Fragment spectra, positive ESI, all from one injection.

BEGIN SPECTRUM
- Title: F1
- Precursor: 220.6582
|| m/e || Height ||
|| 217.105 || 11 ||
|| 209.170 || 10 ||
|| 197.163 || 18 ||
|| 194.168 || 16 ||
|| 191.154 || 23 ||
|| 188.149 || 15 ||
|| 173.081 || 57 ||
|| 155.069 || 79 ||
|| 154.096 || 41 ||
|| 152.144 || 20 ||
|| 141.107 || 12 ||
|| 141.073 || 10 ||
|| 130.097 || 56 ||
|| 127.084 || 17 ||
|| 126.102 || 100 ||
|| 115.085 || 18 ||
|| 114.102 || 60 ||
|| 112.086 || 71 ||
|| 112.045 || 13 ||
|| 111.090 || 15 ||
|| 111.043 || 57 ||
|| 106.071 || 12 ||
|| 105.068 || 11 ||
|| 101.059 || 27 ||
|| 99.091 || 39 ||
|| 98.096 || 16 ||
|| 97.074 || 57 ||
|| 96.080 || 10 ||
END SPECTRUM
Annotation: No annotation. Retention 4.6 min.

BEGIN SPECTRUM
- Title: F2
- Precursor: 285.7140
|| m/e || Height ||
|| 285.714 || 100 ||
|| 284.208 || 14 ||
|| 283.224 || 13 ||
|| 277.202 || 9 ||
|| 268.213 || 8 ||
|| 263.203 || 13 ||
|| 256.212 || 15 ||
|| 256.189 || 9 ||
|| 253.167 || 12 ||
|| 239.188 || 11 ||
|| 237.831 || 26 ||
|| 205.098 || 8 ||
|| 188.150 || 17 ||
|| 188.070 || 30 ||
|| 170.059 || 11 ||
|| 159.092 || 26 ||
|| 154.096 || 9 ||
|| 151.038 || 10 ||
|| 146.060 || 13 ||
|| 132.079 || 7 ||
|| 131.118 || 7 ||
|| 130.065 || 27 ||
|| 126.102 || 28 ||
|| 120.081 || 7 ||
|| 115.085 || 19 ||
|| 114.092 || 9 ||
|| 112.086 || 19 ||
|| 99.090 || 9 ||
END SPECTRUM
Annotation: No annotation. Retention 4.6 min.

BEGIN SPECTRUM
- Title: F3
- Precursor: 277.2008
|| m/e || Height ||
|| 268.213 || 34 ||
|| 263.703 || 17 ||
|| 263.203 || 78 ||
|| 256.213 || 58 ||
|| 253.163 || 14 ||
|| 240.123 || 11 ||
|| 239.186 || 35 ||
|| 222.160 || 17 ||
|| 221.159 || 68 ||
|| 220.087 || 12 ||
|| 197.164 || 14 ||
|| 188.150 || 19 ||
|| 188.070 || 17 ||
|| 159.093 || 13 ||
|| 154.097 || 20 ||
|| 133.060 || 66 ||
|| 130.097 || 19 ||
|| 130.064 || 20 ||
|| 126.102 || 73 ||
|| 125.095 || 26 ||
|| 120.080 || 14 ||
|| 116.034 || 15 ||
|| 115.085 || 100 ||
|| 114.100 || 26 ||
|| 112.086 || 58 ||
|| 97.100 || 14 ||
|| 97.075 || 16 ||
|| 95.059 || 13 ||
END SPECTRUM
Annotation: Fragments with one fitting formula: 115.085 C5H11N2O+, 97.100 C7H13+. Retention 4.7 min.

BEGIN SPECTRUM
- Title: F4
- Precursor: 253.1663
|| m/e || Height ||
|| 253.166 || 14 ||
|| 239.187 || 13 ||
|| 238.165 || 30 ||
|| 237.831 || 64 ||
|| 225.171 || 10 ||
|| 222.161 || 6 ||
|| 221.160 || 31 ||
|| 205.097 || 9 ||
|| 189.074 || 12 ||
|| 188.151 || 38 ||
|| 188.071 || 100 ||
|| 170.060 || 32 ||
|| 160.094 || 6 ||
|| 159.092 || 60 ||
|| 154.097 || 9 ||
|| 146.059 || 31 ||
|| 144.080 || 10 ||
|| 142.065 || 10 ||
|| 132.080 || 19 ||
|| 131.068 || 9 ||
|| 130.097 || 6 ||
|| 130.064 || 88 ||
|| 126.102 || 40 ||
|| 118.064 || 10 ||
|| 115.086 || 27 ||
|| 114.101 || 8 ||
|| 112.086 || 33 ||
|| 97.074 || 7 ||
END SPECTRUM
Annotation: Losses from the precursor: CO to 225.171. Fragments with one fitting formula: 115.086 C5H11N2O+. Retention 4.8 min.

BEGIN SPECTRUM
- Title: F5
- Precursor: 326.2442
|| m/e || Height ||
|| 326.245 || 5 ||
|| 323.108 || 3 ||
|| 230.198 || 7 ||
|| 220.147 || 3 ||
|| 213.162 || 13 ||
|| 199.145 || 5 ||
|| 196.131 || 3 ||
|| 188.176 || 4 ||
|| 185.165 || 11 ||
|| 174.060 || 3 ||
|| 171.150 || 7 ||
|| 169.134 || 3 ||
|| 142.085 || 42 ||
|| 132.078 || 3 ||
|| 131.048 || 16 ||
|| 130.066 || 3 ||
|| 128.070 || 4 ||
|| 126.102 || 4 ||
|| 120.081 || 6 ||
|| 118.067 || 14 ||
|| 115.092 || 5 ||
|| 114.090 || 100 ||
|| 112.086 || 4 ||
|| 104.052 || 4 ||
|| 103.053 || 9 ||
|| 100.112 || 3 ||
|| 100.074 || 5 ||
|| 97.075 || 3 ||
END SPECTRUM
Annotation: Formula candidates: C15H37NO4P+ (score 0.14, explains 67%). Retention 4.8 min.

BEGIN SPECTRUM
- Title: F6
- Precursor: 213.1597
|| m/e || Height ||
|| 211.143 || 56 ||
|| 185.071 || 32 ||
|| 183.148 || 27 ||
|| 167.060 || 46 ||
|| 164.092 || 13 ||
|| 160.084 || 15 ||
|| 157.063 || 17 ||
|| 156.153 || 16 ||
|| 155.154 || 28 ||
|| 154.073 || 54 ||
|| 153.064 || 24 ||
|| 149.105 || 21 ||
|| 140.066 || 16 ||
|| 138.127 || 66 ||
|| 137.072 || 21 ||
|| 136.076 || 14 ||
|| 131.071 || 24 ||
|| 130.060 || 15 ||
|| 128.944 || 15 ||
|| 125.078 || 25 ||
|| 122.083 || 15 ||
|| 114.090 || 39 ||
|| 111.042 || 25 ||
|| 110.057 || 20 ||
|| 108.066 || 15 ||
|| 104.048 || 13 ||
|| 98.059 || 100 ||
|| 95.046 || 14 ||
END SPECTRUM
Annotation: Formula candidates: C11H21N2O2+ (score 0.17, explains 58%). Losses from the precursor: CH2O to 183.148, C2H5NO2 to 138.127. Fragments with one fitting formula: 155.154 C9H19N2+. Retention 4.8 min.

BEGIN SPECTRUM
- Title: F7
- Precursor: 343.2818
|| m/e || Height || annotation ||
|| 343.282 || 72 || precursor ||
|| 301.264 || 13 ||  ||
|| 230.197 || 16 || C10H24N5O+ ||
|| 213.171 || 32 || C10H21N4O+ ||
|| 211.146 || 27 ||  ||
|| 211.085 || 19 ||  ||
|| 199.146 || 14 ||  ||
|| 188.070 || 13 || C11H10NO2+ ||
|| 185.164 || 30 || C10H21N2O+ ||
|| 183.150 || 24 || C10H19N2O+ ||
|| 175.085 || 12 || C10H11N2O+ ||
|| 173.043 || 27 ||  ||
|| 159.091 || 21 || C10H11N2+ ||
|| 157.065 || 32 || C11H9O+ ||
|| 142.086 || 22 || C7H12NO2+ ||
|| 133.032 || 18 ||  ||
|| 131.130 || 20 ||  ||
|| 130.065 || 26 || C9H8N+ ||
|| 129.101 || 16 || C6H13N2O+ ||
|| 129.069 || 14 || C10H9+ ||
|| 123.091 || 16 || C7H11N2+ ||
|| 120.080 || 15 || C8H10N+ ||
|| 119.071 || 12 ||  ||
|| 118.068 || 30 ||  ||
|| 114.090 || 100 || C6H12NO+ ||
|| 112.087 || 14 || C5H10N3+ ||
|| 97.074 || 15 || C5H9N2+ ||
|| 96.044 || 11 || C5H6NO+ ||
END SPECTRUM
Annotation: Ion formula probably C16H35N6O2+. A better scan would help confirm this. Estimated probability 0.74. Retention 4.9 min.

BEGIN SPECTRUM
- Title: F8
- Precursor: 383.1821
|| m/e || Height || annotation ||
|| 286.207 || 7 ||  ||
|| 265.035 || 8 ||  ||
|| 259.107 || 8 ||  ||
|| 239.187 || 7 ||  ||
|| 233.129 || 11 || C13H17N2O2+ ||
|| 217.107 || 9 || C10H17O5+ ||
|| 215.117 || 10 || C13H15N2O+ ||
|| 205.133 || 8 || C12H17N2O+ ||
|| 205.016 || 7 ||  ||
|| 193.097 || 32 || C10H13N2O2+ ||
|| 188.071 || 14 || C11H10NO2+ ||
|| 174.045 || 7 ||  ||
|| 173.081 || 29 || C8H13O4+ ||
|| 173.042 || 29 || C7H9O5+ ||
|| 165.999 || 6 || C3H4NO7+ ||
|| 159.091 || 12 || C10H11N2+ ||
|| 155.070 || 18 || C8H11O3+ ||
|| 149.070 || 34 || C8H9N2O+ ||
|| 146.059 || 7 || C9H8NO+ ||
|| 141.068 || 12 || C11H9+ ||
|| 135.029 || 6 ||  ||
|| 134.026 || 100 ||  ||
|| 132.080 || 7 || C9H10N+ ||
|| 126.101 || 11 ||  ||
|| 123.093 || 6 || C7H11N2+ ||
|| 114.089 || 6 || C6H12NO+ ||
|| 111.043 || 17 || C6H7O2+ ||
|| 107.069 || 6 || C4H11O3+ ||
END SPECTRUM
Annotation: Likely formula C18H26N2O7 ([M+H]+, ion C18H27N2O7+). A better scan would help confirm this. Estimated probability 0.72. Retention 5.2 min.

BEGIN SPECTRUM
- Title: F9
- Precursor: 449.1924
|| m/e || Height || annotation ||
|| 449.192 || 35 || precursor ||
|| 407.182 || 11 || C20H27N2O7+ (loss of C2H2O) ||
|| 390.154 || 14 || C20H24NO7+ (loss of C2H5NO) ||
|| 372.159 || 18 || C17H26NO8+ (loss of C5H3N) ||
|| 371.159 || 49 || C20H23N2O5+ (loss of C2H6O3) ||
|| 251.147 || 16 ||  ||
|| 250.143 || 57 || C14H20NO3+ ||
|| 233.117 || 35 || C14H17O3+ ||
|| 232.133 || 73 || C14H18NO2+ ||
|| 217.083 || 14 ||  ||
|| 216.110 || 10 ||  ||
|| 215.107 || 100 || C14H15O2+ ||
|| 197.095 || 12 || C14H13O+ ||
|| 177.110 || 9 || C8H17O4+ ||
|| 177.055 || 9 || C10H9O3+ ||
|| 173.096 || 7 || C12H13O+ ||
|| 173.060 || 9 || C11H9O2+ ||
|| 159.045 || 52 || C10H7O2+ ||
|| 149.058 || 15 || C9H9O2+ ||
|| 140.033 || 13 || C6H6NO3+ ||
|| 134.026 || 11 ||  ||
|| 133.085 || 34 || C6H13O3+ ||
|| 133.063 || 10 || C9H9O+ ||
|| 124.080 || 10 ||  ||
|| 123.007 || 19 ||  ||
|| 122.023 || 14 || C6H4NO2+ ||
|| 102.066 || 37 ||  ||
|| 97.027 || 21 || C5H5O2+ ||
END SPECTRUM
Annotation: Tentatively CC(=O)NC1CC(=O)OC1C(O)C(=O)NC(CC(C)C)C1Cc2cccc(O)c2C(=O)O1 or a related isomer (C22H28N2O8, [M+H]+). Estimated probability 0.51. Retention 6.4 min.
Ranked candidates for C22H28N2O8 [M+H]+: CC(=O)NC1CC(=O)OC1C(O)C(=O)NC(CC(C)C)C1Cc2cccc(O)c2C(=O)O1 (0.42); something else (0.58)

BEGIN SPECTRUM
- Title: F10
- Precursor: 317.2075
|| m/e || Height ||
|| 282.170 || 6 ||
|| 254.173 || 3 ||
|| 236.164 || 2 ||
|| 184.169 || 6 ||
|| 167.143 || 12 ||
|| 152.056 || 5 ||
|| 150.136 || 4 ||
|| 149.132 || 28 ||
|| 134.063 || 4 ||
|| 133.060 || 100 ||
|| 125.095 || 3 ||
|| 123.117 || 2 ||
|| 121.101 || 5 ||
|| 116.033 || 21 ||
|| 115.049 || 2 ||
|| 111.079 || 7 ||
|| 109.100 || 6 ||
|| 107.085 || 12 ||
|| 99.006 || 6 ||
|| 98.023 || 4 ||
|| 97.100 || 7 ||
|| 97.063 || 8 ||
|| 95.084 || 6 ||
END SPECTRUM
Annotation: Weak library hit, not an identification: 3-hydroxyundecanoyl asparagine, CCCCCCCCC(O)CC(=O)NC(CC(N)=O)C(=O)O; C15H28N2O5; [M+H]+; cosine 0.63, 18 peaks. Formula candidates: C15H29N2O5+ (score 0.47, explains 93%). Fragments with one fitting formula: 116.033 C4H6NO3+, 97.100 C7H13+. Retention 7.1 min.

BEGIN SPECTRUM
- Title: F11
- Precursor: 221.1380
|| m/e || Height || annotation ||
|| 192.091 || 6 ||  ||
|| 182.006 || 7 ||  ||
|| 181.029 || 6 ||  ||
|| 173.016 || 6 ||  ||
|| 171.042 || 8 ||  ||
|| 168.050 || 8 ||  ||
|| 165.072 || 9 ||  ||
|| 153.000 || 6 ||  ||
|| 148.025 || 6 ||  ||
|| 147.041 || 8 ||  ||
|| 144.080 || 7 || C10H10N+ (loss of CH7N3O) ||
|| 136.076 || 8 || C8H10NO+ (loss of C3H7N3) ||
|| 135.998 || 8 ||  ||
|| 135.046 || 9 ||  ||
|| 131.081 || 9 ||  ||
|| 131.060 || 6 || C8H7N2+ (loss of C3H10N2O) ||
|| 131.046 || 9 ||  ||
|| 130.070 || 7 ||  ||
|| 128.062 || 10 ||  ||
|| 122.095 || 17 || C8H12N+ (loss of C3H5N3O) ||
|| 119.050 || 10 || C8H7O+ ||
|| 118.037 || 7 ||  ||
|| 117.067 || 7 ||  ||
|| 112.976 || 8 ||  ||
|| 107.047 || 8 ||  ||
|| 106.072 || 9 ||  ||
|| 105.069 || 100 || C8H9+ ||
|| 97.967 || 9 ||  ||
END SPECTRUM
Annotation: [M+H]+ of C11H16N4O; best candidate, uncertain: Lidamidine, CNC(=N)NC(=O)Nc1c(C)cccc1C. Estimated probability 0.58. Retention 7.3 min.

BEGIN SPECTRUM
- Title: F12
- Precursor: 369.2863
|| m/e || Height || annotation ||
|| 369.285 || 100 || precursor ||
|| 352.259 || 8 || C19H34N3O3+ (loss of NH3) ||
|| 306.253 || 2 || C18H32N3O+ (loss of CH5NO2) ||
|| 198.184 || 4 || C12H24NO+ ||
|| 189.135 || 27 || C7H17N4O2+ ||
|| 173.112 || 3 ||  ||
|| 172.108 || 40 || C7H14N3O2+ ||
|| 164.151 || 2 ||  ||
|| 163.148 || 9 || C12H19+ ||
|| 155.082 || 2 || C7H11N2O2+ ||
|| 147.112 || 4 || C6H15N2O2+ ||
|| 145.116 || 2 ||  ||
|| 144.112 || 28 || C6H14N3O+ ||
|| 131.088 || 2 ||  ||
|| 130.085 || 31 || C6H12NO2+ ||
|| 129.101 || 6 || C6H13N2O+ ||
|| 128.117 || 4 || C6H14N3+ ||
|| 127.086 || 14 || C6H11N2O+ ||
|| 126.102 || 25 || C6H12N3+ ||
|| 121.100 || 12 || C9H13+ ||
|| 111.090 || 3 || C6H11N2+ ||
|| 109.100 || 2 || C8H13+ ||
|| 109.074 || 6 || C6H9N2+ ||
|| 107.084 || 7 || C8H11+ ||
|| 99.090 || 2 || C5H11N2+ ||
|| 97.100 || 4 || C7H13+ ||
|| 97.064 || 6 || C6H9O+ ||
|| 95.084 || 6 || C7H11+ ||
END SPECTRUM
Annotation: Likely formula C19H36N4O3 ([M+H]+, ion C19H37N4O3+). Likely class: Carboxylic acids and derivatives. Estimated probability 0.81. Retention 7.7 min.

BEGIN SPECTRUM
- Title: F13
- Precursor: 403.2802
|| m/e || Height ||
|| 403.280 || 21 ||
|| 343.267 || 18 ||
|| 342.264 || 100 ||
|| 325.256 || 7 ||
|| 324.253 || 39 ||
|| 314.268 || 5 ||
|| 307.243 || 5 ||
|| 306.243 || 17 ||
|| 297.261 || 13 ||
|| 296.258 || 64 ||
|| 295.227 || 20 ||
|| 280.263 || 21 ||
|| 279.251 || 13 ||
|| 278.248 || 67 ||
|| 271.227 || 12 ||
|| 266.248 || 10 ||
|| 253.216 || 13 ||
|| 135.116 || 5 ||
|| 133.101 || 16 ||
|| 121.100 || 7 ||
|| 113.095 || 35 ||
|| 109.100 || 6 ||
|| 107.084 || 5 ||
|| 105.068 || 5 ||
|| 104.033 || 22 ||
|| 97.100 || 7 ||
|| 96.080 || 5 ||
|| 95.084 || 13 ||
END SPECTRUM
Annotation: Formula candidates: C20H39N2O6+ (score 0.09, explains 100%). Fragments with one fitting formula: 104.033 C3H6NO3+, 97.100 C7H13+. Retention 7.8 min.

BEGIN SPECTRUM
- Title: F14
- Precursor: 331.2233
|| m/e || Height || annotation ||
|| 296.183 || 6 || C16H26NO4+ (loss of H2O + NH3) ||
|| 198.185 || 8 || C12H24NO+ ||
|| 181.158 || 13 || C12H21O+ ||
|| 163.148 || 27 || C12H19+ ||
|| 152.055 || 5 || C4H10NO5+ ||
|| 133.060 || 100 || C4H9N2O3+ ||
|| 131.049 || 4 || C9H7O+ ||
|| 128.108 || 2 ||  ||
|| 125.095 || 7 || C8H13O+ ||
|| 123.115 || 3 ||  ||
|| 122.103 || 2 ||  ||
|| 121.100 || 13 || C9H13+ ||
|| 116.034 || 18 || C4H6NO3+ ||
|| 114.090 || 3 ||  ||
|| 111.117 || 4 ||  ||
|| 111.079 || 2 ||  ||
|| 109.099 || 2 ||  ||
|| 107.085 || 12 || C8H11+ ||
|| 105.068 || 5 || C8H9+ ||
|| 99.006 || 8 || C4H3O3+ ||
|| 98.983 || 2 ||  ||
|| 98.102 || 3 ||  ||
|| 98.025 || 4 ||  ||
|| 97.100 || 16 || C7H13+ ||
|| 97.063 || 7 || C6H9O+ ||
|| 95.084 || 12 || C7H11+ ||
END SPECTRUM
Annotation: Ion formula probably C16H31N2O5+. Estimated probability 0.50. Retention 7.8 min.

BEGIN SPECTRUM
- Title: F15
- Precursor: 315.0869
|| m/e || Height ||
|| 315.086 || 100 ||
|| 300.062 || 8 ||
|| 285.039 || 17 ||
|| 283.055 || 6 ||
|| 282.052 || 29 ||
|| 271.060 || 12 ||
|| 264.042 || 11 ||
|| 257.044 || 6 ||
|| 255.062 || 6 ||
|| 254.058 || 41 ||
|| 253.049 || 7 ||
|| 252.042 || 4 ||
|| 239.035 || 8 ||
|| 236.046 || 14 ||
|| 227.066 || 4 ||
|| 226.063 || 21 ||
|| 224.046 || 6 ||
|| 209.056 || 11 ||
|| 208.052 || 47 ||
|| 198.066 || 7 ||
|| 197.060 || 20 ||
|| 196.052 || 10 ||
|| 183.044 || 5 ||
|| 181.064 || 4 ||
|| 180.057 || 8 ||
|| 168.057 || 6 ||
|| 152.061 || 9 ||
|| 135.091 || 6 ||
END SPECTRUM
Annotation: Formula candidates: C17H16ClN2O2+ (score 0.45, explains 97%); C17H15O6+ (score 0.16, explains 100%); C14H19O6S+ (score 0.14, explains 97%). Retention 8.0 min.

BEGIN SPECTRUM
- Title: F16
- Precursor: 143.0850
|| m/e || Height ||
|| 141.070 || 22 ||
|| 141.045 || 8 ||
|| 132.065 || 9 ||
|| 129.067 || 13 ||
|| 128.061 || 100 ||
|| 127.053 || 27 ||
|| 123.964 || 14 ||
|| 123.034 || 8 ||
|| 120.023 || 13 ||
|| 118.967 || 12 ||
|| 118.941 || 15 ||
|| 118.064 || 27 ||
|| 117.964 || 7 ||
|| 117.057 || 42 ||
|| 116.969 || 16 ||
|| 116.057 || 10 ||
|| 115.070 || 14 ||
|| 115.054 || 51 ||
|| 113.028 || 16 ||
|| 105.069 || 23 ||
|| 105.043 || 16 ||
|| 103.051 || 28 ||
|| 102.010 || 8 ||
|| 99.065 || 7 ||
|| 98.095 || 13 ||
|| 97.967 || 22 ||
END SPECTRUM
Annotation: The ion is C11H11+. Retention 8.5 min.

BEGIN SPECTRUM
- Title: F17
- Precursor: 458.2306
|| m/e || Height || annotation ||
|| 458.231 || 4 || precursor ||
|| 440.224 || 3 ||  ||
|| 397.179 || 4 || C20H30O6P+ (loss of C2H7NO) ||
|| 319.216 || 4 ||  ||
|| 318.216 || 19 ||  ||
|| 317.212 || 100 || C20H29O3+ ||
|| 287.222 || 3 ||  ||
|| 286.217 || 17 || C19H28NO+ ||
|| 243.177 || 21 ||  ||
|| 216.064 || 8 ||  ||
|| 215.183 || 3 ||  ||
|| 198.054 || 3 ||  ||
|| 173.021 || 4 ||  ||
|| 169.103 || 2 ||  ||
|| 157.100 || 4 || C12H13+ ||
|| 155.010 || 8 ||  ||
|| 145.101 || 3 ||  ||
|| 143.085 || 12 || C11H11+ ||
|| 142.027 || 3 ||  ||
|| 141.069 || 4 ||  ||
|| 131.085 || 11 || C10H11+ ||
|| 129.069 || 10 || C10H9+ ||
|| 124.016 || 3 ||  ||
|| 117.069 || 28 || C9H9+ ||
|| 105.069 || 3 ||  ||
|| 105.035 || 6 ||  ||
|| 98.983 || 5 || H4O4P+ ||
|| 95.084 || 9 || C7H11+ ||
END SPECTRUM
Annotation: Likely formula C22H36NO7P ([M+H]+, ion C22H37NO7P+). Estimated probability 0.72. Retention 8.7 min.
Ranked candidates for C22H36NO7P [M+H]+: NCCOP(=O)(O)OCC(O)COC(=O)CCCCCCCC=CCc1ccccc1 (in silico) (0.14); something else (0.86)

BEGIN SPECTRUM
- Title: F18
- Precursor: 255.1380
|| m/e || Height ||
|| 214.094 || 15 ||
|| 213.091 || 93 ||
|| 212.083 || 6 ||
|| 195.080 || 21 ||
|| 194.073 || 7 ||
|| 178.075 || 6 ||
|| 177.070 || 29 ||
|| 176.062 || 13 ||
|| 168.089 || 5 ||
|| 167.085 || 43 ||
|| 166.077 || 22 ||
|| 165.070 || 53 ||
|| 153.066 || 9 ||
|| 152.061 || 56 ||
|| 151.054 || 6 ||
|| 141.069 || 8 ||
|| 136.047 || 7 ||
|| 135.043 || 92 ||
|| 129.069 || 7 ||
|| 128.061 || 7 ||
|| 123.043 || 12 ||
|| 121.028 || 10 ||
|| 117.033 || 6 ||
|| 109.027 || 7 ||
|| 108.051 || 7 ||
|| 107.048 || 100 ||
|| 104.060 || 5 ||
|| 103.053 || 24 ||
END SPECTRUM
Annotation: Likely calcium adduct ion: CaC14H24Na+. Estimated probability 0.52. Retention 8.8 min.

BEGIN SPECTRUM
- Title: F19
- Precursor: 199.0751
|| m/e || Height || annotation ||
|| 199.076 || 23 || precursor ||
|| 197.059 || 8 ||  ||
|| 195.081 || 15 ||  ||
|| 194.074 || 12 ||  ||
|| 182.072 || 8 ||  ||
|| 181.065 || 27 || C13H9O+ (loss of H2O) ||
|| 177.069 || 10 ||  ||
|| 176.062 || 20 ||  ||
|| 171.079 || 15 || C12H11O+ (loss of CO) ||
|| 169.065 || 13 || C12H9O+ (loss of CH2O) ||
|| 167.086 || 16 ||  ||
|| 166.075 || 34 ||  ||
|| 165.070 || 34 ||  ||
|| 155.086 || 12 || C12H11+ (loss of CO2) ||
|| 154.074 || 15 ||  ||
|| 153.068 || 59 || C12H9+ (loss of CH2O2) ||
|| 152.061 || 100 ||  ||
|| 151.052 || 28 || C12H7+ (loss of CH4O2) ||
|| 145.063 || 8 || C10H9O+ (loss of C3H2O) ||
|| 141.071 || 7 ||  ||
|| 131.085 || 10 ||  ||
|| 129.067 || 14 ||  ||
|| 128.062 || 36 ||  ||
|| 127.054 || 12 || C10H7+ (loss of C3H4O2) ||
|| 116.976 || 9 ||  ||
|| 115.053 || 27 || C9H7+ (loss of C4H4O2) ||
|| 104.050 || 8 ||  ||
|| 103.052 || 12 || C8H7+ (loss of C5H4O2) ||
END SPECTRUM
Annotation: Ion formula probably C13H11O2+. A better scan would help confirm this. Estimated probability 0.85. Retention 8.8 min.

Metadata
Organism or sample type: Photorhabdus or Xenorhabdus
Mass spectrometer: impact
Preparation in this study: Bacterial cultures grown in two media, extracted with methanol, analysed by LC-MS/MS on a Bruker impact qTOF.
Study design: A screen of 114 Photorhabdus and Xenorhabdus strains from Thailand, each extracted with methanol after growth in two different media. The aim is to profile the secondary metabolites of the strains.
Extract: methanol
Material: bacterial culture extract
Method: Bruker impact qTOF LC-MS/MS
Project: PhotoXeno Thai screen
